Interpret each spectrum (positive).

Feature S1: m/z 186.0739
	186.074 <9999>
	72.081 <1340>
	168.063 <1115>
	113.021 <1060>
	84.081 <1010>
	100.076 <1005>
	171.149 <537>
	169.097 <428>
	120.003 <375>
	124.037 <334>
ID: Tentative formulas, best first: C6H13NNaO4+ 0.18. Neutral losses: H2O to 168.063. By mass alone: 100.076 C5H10NO+, 84.081 C5H10N+, 72.081 C4H10N+. Commonly read as 84.081 (lysine or pipecolate immonium), though other structures fit. It comes off at 13 s.

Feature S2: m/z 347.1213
	118.086 <9999> C5H12NO2+ (*CCCC(N)C(=O)O)
	129.102 <5532> C6H13N2O+
	84.081 <4191> C5H10N+
	140.068 <3444>
	136.062 <2956>
	175.119 <2392>
	280.092 <2282>
	86.096 <2167> C5H12N+
	147.113 <2151> C6H15N2O2+ (*NCCCCC(N)C(=O)O)
	221.018 <1982>
ID: [M+K]+ of C12H24N2O7, probably fructosyl-lysine, NC(CCCCNCC(=O)C(O)C(O)C(O)CO)C(=O)O. Class: Carboxylic acids and derivatives. This ion alone may not settle the call. Confidence 0.75. It comes off at 14 s.

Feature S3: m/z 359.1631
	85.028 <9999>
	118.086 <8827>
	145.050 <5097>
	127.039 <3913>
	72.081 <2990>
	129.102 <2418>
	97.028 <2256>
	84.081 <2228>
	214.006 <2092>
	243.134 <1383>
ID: Tentative formulas, best first: C16H27N2O5S+ 0.32. By mass alone: 145.050 C6H9O4+, 129.102 C6H13N2O+, 127.039 C6H7O3+, 118.086 C5H12NO2+, 97.028 C5H5O2+, 85.028 C4H5O2+, 84.081 C5H10N+, 72.081 C4H10N+. Commonly read as 84.081 (lysine or pipecolate immonium), though other structures fit. It comes off at 15 s.

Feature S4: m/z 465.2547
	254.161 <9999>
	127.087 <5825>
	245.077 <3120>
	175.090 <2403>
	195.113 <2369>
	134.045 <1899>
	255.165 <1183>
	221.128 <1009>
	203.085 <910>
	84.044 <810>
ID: By mass alone: 127.087 C6H11N2O+, 84.044 C4H6NO+. It comes off at 24 s.

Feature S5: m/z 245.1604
	181.061 <9999>
	181.097 <8114> C9H13N2O2+ (CH8N2O lost)
	229.064 <5834>
	70.065 <5029> C4H8N+
	121.065 <4829> C8H9O+
	72.081 <4113> C4H10N+
	245.160 <3991> precursor
	86.096 <3733> C5H12N+
	129.102 <3286> C6H13N2O+
	125.071 <2927> C6H9N2O+
ID: Ion C10H21N4O3+, likely [M+H]+ of C10H20N4O3; structure open. Confidence 0.77. It comes off at 26 s.

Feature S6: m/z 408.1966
	86.096 <9999> C5H12N+
	70.065 <7216> C4H8N+
	129.102 <7094> C6H13N2O+
	84.081 <6288> C5H10N+
	72.081 <3894> C4H10N+
	136.076 <3276> C8H10NO+
	96.044 <3051> C5H6NO+
	110.071 <2430> C5H8N3+
	144.066 <2213> C6H10NO3+
	84.044 <1982> C4H6NO+
ID: Ion formula probably C16H30N3O9+. Confidence 0.74. It comes off at 33 s.

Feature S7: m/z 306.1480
	70.065 <9999> C4H8N+
	150.058 <4968> C5H12NO2S+
	167.082 <4709> C8H11N2O2+
	213.087 <3894> C9H13N2O4+ (C3H11NS lost)
	261.090 <3737> C10H17N2O4S+ (C2H7N lost)
	86.096 <3423> C5H12N+
	219.065 <3205>
	84.045 <3174> C4H6NO+
	72.081 <2739> C4H10N+
	188.071 <2661>
ID: Ion formula probably C12H24N3O4S+. Confidence 0.72. It comes off at 66 s.

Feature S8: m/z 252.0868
	234.076 <9999> C12H12NO4+ (H2O lost)
	188.071 <2961> C11H10NO2+ (CH2O2 + H2O lost)
	86.096 <2004>
	235.079 <1835>
	252.087 <1588> precursor
	129.102 <1470>
	84.081 <995> C5H10N+
	205.074 <842>
	207.113 <829>
	204.066 <716> C11H10NO3+ (CH4O2 lost)
ID: Ion C12H14NO5+, likely [M+H]+ of C12H13NO5; structure open. Confidence 0.88. It comes off at 89 s.
Possible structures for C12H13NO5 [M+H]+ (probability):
  2,3-bis(hydroxymethyl)-5-methoxy-1-methylindole-4,7-dione, COC1=CC(=O)c2c(c(CO)c(CO)n2C)C1=O (10%)
  2-(1,3-benzoxazol-2-yl)-5-(hydroxymethyl)oxolane-3,4-diol, OCC1OC(c2nc3ccccc3o2)C(O)C1O (4%)
  something else (86%)

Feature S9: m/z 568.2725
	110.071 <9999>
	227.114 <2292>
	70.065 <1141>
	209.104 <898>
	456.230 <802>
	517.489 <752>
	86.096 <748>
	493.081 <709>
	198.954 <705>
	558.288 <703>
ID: By mass alone: 110.071 C5H8N3+, 86.096 C5H12N+, 70.065 C4H8N+. Commonly read as 110.071 (histidine immonium), though other structures fit. It comes off at 101 s.

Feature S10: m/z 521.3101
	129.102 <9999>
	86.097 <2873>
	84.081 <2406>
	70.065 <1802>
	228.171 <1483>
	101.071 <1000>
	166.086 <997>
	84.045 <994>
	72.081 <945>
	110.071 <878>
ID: By mass alone: 129.102 C6H13N2O+, 110.071 C5H8N3+, 101.071 C4H9N2O+, 86.097 C5H12N+, 84.081 C5H10N+, 84.045 C4H6NO+, 72.081 C4H10N+, 70.065 C4H8N+. Commonly read as 86.097 (leucine or isoleucine immonium), 84.081 (lysine or pipecolate immonium), 70.065 (proline immonium), though other structures fit. It comes off at 111 s.

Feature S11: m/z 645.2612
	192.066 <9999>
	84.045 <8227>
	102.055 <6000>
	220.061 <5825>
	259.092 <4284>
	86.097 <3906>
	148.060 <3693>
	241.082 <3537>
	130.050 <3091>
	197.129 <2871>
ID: Tentative formulas, best first: C27H41N4O14+ 0.14. By mass alone: 148.060 C5H10NO4+, 130.050 C5H8NO3+, 102.055 C4H8NO2+, 86.097 C5H12N+, 84.045 C4H6NO+. Commonly read as 86.097 (leucine or isoleucine immonium), 84.045 (glutamate or glutamine fragment), though other structures fit. It comes off at 114 s.

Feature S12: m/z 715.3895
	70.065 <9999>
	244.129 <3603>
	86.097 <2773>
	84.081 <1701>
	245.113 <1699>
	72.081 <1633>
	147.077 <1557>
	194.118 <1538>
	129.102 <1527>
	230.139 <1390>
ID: By mass alone: 147.077 C5H11N2O3+, 129.102 C6H13N2O+, 86.097 C5H12N+, 84.081 C5H10N+, 72.081 C4H10N+, 70.065 C4H8N+. Commonly read as 86.097 (leucine or isoleucine immonium), 84.081 (lysine or pipecolate immonium), 70.065 (proline immonium), though other structures fit. It comes off at 160 s.

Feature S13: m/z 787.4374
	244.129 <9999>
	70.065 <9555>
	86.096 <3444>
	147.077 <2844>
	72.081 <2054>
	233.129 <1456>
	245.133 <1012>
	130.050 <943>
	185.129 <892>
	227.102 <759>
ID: By mass alone: 147.077 C5H11N2O3+, 130.050 C5H8NO3+, 86.096 C5H12N+, 72.081 C4H10N+, 70.065 C4H8N+. Commonly read as 86.096 (leucine or isoleucine immonium), 70.065 (proline immonium), though other structures fit. It comes off at 164 s.

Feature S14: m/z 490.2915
	357.279 <9999>
	358.283 <3122>
	82.945 <2164>
	80.948 <2112>
	135.117 <1869> C10H15+
	89.060 <1383>
	339.268 <1307>
	215.180 <908> C16H23+
	454.489 <892>
	201.164 <832> C15H21+
ID: Composition C24H45NO7P+; not identified further. Class: Steroids and steroid derivatives. This scan alone may not settle the call. Confidence 0.92. It comes off at 249 s.

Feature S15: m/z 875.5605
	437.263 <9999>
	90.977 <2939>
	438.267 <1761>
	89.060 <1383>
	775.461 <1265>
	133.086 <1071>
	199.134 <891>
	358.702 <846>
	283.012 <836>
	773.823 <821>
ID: By mass alone: 133.086 C6H13O3+, 89.060 C4H9O2+. It comes off at 292 s.

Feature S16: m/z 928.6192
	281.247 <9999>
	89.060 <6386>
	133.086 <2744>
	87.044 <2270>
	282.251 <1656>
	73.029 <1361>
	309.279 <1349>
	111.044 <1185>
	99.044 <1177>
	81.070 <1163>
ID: By mass alone: 133.086 C6H13O3+, 111.044 C6H7O2+, 99.044 C5H7O2+, 89.060 C4H9O2+, 87.044 C4H7O2+, 81.070 C6H9+, 73.029 C3H5O2+. Commonly read as 133.086 (polyethylene glycol unit), 89.060 (polyethylene glycol unit), though other structures fit. It comes off at 374 s.

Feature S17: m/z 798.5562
	283.263 <9999> C18H35O2+
	89.060 <2063> C4H9O2+
	284.266 <1658>
	133.086 <1021> C6H13O3+
	87.044 <757> C4H7O2+
	99.044 <555> C5H7O2+
	111.044 <446> C6H7O2+
	155.070 <352>
	73.029 <318>
	69.034 <276>
ID: Ion C40H80NO14+, likely [M+NH4]+ of C40H76O14; structure open. Confidence 0.76. It comes off at 406 s.
Possible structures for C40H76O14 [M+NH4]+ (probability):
  CCCCCCCCCCCCCCCC(=O)OCCOCCOCCOCCOCCOCCOCCOCCOCCOC(=O)CCCCC(=O)O (17%)
  something else (83%)

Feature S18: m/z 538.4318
	283.263 <9999> C18H35O2+
	284.267 <2251>
	89.060 <1182>
	133.086 <516>
	199.133 <486> C11H19O3+
	255.232 <375>
	323.295 <364>
	91.890 <344>
	91.888 <316>
	69.070 <288>
ID: [M+NH4]+ of C28H56O8; a weak lead is CCCCCCCCCCCCCCCC(=O)OCCOCCOCCOCCOCCOCCO or something close to it. Confidence 0.56. It comes off at 416 s.
Possible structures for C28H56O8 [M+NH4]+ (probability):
  CCCCCCCCCCCCCCCC(=O)OCCOCCOCCOCCOCCOCCO (56%)
  something else (44%)

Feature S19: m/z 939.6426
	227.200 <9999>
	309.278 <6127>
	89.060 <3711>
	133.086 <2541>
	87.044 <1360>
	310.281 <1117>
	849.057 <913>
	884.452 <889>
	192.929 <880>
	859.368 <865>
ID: By mass alone: 133.086 C6H13O3+, 89.060 C4H9O2+, 87.044 C4H7O2+. Commonly read as 133.086 (polyethylene glycol unit), 89.060 (polyethylene glycol unit), though other structures fit. It comes off at 485 s.

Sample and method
Source: Lactobacillus plantarum
Instrument: Q Exactive
Preparation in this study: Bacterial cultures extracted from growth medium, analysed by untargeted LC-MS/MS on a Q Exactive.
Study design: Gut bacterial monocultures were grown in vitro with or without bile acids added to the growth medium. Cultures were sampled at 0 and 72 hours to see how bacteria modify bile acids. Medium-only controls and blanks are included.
Time: 72 h
Material: bacterial culture
Treatment: bile acids added
Strain: G000203855 | Lactiplantibacillus plantarum ATCC BAA 793
Data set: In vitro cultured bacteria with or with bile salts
